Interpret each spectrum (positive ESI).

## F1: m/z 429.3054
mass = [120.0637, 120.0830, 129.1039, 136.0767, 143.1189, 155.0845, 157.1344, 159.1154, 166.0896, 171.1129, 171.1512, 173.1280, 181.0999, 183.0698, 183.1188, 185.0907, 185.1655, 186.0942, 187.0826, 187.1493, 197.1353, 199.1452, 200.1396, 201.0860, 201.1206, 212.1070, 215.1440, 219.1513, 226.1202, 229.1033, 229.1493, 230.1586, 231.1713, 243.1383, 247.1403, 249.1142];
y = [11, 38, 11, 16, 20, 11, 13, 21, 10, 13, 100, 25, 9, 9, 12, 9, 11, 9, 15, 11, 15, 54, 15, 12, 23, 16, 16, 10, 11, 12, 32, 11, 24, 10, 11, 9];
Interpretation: Low-mass fragments fit 157.1344 C8H17N2O+, 143.1189 C7H15N2O+. Eluted at 3.2 min.

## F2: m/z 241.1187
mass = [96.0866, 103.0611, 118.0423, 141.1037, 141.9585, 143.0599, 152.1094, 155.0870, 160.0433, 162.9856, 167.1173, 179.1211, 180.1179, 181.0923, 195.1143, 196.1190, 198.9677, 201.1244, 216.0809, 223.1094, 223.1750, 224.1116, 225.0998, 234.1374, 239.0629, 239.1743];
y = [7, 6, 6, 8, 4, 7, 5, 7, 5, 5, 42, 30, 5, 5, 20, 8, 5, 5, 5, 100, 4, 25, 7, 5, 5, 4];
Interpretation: Losses from the precursor: H2O to 223.1094, CH2O2 to 195.1143, C2H2O3 to 167.1173. Eluted at 1.4 min.

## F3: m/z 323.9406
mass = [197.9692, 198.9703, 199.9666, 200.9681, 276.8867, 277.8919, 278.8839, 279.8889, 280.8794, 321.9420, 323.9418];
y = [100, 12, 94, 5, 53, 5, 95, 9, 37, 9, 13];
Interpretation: Likely inorganic or metal-containing ion. Eluted at 1.9 min.

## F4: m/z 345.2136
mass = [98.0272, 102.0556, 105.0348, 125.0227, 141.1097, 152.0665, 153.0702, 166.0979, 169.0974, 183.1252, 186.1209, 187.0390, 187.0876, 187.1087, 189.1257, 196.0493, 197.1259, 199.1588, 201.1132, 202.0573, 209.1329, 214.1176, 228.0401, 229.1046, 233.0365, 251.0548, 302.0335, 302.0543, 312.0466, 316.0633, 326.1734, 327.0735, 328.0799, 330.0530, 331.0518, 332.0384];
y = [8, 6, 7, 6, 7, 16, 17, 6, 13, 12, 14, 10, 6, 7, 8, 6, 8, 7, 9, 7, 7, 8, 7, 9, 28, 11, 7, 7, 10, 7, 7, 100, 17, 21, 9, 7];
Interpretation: Low-mass fragments fit 102.0556 C4H8NO2+. Eluted at 1.8 min.

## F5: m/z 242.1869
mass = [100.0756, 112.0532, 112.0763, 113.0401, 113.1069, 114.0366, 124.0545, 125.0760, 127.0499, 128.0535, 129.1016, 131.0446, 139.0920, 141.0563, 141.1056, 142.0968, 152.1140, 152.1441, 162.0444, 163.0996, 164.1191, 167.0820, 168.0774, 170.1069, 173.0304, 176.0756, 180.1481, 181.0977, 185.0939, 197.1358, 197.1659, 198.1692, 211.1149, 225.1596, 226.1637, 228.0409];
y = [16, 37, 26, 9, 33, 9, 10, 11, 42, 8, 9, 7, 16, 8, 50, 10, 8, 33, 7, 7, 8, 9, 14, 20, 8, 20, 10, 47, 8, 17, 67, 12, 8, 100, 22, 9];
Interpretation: Best ion formula, uncertain: C12H24N3O2+. This scan alone may not settle the call. Eluted at 0.6 min.
Chance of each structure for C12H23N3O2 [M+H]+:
3-(4-aminobutyl)-6-(2-methylpropyl)piperazine-2,5-dione, CC(C)CC1NC(=O)C(CCCCN)NC1=O, p=16%
3-(4-aminobutyl)-6-[(2S)-butan-2-yl]piperazine-2,5-dione, CCC(C)C1NC(=O)C(CCCCN)NC1=O (in silico), p=3%
none of these, p=81%
Annotated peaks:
225.1596: C12H21N2O2+ (NH3 lost)
197.1659: C11H21N2O+ (CH3NO lost)
180.1481: C10H18N3+ (C2H6O2 lost)
152.1441: C10H18N+ (C2H6N2O2 lost)
142.0968: C6H12N3O+
129.1016: C6H13N2O+
127.0499: C5H7N2O2+
113.1069: C6H13N2+
112.0763: C6H10NO+
100.0756: C5H10NO+

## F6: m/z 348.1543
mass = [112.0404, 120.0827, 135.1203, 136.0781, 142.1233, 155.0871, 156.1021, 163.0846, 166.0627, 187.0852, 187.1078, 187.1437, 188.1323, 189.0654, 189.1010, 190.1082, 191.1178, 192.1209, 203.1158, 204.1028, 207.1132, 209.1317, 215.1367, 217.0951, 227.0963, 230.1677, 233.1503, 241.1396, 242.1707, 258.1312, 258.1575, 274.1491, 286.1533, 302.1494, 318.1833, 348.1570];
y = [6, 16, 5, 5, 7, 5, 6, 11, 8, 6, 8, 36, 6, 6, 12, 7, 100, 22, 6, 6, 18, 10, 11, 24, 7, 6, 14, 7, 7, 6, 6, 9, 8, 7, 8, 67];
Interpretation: Ranked ion formulas (unconfirmed): C17H22N3O5+ (score 0.87, explains 84%). If right, neutral C17H21N3O5, [M+H]+. If C17H22N3O5+: main product ions: 302.1494 C16H20N3O3+, 286.1533 C16H20N3O2+, 217.0951 C12H13N2O2+, 209.1317 C16H17+, 207.1132 C11H15N2O2+, 204.1028 C12H14NO2+, 203.1158 C12H15N2O+, 191.1178 C11H15N2O+, 190.1082 C8H16NO4+, 189.1010 C11H13N2O+, 189.0654 C10H9N2O2+, 187.1078 C8H15N2O3+, 187.0852 C11H11N2O+, 156.1021 C8H14NO2+, 142.1233 C8H16NO+, 112.0404 C5H6NO2+. Eluted at 2.9 min.

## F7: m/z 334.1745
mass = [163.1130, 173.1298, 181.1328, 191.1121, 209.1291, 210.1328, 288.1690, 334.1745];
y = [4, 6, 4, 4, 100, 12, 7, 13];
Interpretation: Ion C17H24N3O4+, likely [M+H]+ of C17H23N3O4; structure open. Eluted at 2.8 min.
Annotated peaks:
334.1745: precursor
288.1690: C16H22N3O2+ (CH2O2 lost)
209.1291: C11H17N2O2+
173.1298: C8H17N2O2+
163.1130: C11H15O+

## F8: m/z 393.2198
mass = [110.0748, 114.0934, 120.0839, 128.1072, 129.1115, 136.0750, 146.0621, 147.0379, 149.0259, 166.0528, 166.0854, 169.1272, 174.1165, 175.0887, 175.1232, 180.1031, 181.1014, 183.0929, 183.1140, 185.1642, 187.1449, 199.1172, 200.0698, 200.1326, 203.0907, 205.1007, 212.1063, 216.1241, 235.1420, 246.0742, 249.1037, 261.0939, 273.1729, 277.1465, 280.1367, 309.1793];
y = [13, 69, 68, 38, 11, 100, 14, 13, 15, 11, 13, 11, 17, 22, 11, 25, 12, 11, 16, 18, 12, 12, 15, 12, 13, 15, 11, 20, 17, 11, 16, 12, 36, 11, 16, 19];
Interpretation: Best ion formula, uncertain: C20H30N3O5+. The selected precursor is its M+1 isotope peak. Eluted at 3.0 min.

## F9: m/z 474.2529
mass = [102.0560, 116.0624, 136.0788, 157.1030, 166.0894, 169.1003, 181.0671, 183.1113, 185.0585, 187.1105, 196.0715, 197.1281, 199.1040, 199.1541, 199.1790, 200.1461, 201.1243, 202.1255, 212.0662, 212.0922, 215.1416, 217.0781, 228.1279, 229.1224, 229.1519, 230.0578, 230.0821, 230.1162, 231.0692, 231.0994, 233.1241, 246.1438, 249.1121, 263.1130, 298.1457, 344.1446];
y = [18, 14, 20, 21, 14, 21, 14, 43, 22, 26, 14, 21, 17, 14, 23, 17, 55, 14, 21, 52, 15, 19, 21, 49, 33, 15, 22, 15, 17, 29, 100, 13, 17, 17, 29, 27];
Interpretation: Low-mass fragments fit 102.0560 C4H8NO2+. Eluted at 2.4 min.

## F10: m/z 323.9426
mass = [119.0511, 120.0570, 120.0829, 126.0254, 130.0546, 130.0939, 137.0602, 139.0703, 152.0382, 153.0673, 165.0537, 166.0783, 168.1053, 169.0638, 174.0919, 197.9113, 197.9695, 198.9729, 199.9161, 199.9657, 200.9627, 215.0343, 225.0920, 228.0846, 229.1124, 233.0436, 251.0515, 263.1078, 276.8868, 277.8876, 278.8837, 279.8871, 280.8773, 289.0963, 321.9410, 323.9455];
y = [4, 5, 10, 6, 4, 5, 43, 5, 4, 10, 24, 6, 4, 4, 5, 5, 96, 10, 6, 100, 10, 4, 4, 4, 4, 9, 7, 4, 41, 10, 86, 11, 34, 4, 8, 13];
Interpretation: Likely inorganic or metal-containing ion. Eluted at 1.4 min.

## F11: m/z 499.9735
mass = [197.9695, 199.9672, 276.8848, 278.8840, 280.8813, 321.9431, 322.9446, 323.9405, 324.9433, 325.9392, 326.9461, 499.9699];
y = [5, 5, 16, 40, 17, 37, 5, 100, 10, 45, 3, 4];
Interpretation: Likely inorganic or metal-containing ion. Eluted at 0.6 min.

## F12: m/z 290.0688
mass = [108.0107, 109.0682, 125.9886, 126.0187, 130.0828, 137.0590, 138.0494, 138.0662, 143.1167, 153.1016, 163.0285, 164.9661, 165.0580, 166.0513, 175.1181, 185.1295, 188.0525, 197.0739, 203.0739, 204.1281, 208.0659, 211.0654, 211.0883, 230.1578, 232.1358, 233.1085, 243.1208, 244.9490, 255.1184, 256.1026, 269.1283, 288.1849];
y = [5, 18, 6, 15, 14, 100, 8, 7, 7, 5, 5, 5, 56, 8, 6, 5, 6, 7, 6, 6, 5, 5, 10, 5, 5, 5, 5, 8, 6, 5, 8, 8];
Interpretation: Best ion formula, uncertain: C11H16NO6S+. Eluted at 1.7 min.
Annotated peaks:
203.0739: C9H15O3S+ (C2HNO3 lost)
165.0580: C6H13O3S+
137.0590: C8H9O2+
126.0187: C5H4NO3+
108.0107: C2H6NO2S+

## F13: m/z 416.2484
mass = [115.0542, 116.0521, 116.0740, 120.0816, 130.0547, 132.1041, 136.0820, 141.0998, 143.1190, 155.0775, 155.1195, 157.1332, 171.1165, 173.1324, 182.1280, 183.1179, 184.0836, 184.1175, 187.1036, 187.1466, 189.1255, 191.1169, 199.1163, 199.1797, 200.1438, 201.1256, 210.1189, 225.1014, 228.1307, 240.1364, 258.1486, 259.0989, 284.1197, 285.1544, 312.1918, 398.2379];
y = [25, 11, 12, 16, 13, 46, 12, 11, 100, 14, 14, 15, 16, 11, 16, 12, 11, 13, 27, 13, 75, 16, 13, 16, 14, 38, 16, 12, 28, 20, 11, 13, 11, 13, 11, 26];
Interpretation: Losses from the precursor: H2O to 398.2379. Low-mass fragments fit 173.1324 C13H17+, 143.1190 C7H15N2O+, 115.0542 C9H7+. Eluted at 3.0 min.

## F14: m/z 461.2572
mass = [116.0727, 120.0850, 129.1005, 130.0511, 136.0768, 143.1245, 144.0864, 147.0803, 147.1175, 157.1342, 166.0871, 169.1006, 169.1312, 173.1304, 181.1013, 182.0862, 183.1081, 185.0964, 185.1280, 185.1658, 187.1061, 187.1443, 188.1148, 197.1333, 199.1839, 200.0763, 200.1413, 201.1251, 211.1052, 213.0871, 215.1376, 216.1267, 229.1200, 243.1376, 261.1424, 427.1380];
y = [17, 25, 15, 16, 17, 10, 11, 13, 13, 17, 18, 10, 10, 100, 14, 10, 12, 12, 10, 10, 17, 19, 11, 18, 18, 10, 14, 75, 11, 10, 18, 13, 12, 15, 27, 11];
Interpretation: Low-mass fragments fit 147.1175 C11H15+. Eluted at 3.1 min.

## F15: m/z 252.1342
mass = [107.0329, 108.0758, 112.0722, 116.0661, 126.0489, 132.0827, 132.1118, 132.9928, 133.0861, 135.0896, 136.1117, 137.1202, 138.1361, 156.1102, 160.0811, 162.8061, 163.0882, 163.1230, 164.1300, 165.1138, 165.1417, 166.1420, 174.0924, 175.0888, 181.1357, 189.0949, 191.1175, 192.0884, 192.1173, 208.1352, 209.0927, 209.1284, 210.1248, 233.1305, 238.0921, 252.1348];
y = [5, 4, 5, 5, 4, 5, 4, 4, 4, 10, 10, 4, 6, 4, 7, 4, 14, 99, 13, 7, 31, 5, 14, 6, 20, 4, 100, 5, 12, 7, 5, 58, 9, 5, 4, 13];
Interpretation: Ranked ion formulas (unconfirmed): C12H18N3O3+ (score 0.31, explains 64%). Losses from the precursor: HNCO to 209.1284. Eluted at 2.2 min.

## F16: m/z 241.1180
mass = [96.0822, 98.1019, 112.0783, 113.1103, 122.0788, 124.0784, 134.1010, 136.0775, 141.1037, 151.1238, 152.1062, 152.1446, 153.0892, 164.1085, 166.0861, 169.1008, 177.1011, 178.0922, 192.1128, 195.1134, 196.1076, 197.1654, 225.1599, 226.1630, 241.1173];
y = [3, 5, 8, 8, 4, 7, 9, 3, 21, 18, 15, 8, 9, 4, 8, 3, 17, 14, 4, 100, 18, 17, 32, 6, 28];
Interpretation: Losses from the precursor: CH2O2 to 195.1134, CH2O2 + H2O to 177.1011. Low-mass fragments fit 151.1238 C9H15N2+. Eluted at 0.8 min.

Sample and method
Source given for the study: animalia
Instrument: maXis
Preparation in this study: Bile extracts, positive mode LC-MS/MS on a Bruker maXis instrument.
Method: positive mode LC-MS/MS, maXis
Material: bile
Data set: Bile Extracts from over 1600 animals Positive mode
Tags: Bile Acids, Animals, Bile Salts
